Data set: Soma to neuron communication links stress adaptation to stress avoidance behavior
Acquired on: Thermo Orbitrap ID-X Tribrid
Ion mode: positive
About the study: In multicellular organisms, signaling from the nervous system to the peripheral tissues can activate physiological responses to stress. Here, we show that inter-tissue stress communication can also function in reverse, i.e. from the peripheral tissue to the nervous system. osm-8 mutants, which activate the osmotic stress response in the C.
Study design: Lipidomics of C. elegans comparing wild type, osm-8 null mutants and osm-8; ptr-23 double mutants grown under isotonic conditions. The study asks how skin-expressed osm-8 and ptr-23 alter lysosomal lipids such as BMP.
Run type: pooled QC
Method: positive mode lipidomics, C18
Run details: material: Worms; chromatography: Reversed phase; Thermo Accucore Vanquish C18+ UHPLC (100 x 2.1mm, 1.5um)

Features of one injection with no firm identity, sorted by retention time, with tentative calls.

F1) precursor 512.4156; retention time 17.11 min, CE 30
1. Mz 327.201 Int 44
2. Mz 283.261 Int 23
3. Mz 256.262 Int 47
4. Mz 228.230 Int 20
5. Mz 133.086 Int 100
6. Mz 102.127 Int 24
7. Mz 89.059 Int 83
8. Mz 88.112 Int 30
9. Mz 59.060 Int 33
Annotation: Best ion formula, uncertain: C26H58NO8+. Likely class: Organooxygen compounds. The spectrum may be mixed.
Assigned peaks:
  89.059: C4H9O2+
  133.086: C6H13O3+
  327.201: C14H31O8+

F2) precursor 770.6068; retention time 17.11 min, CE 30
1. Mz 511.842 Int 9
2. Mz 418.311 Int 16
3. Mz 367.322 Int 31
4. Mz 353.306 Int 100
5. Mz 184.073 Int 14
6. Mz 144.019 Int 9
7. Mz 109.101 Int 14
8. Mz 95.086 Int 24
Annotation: Best ion formula, uncertain: C44H85NO7P+.

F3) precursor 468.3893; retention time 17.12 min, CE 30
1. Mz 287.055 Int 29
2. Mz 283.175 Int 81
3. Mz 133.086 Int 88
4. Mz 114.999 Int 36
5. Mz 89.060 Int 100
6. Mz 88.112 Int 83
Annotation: Best ion formula, uncertain: C24H54NO7+. Likely class: Organooxygen compounds.
Assigned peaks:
  283.175: C12H27O7+
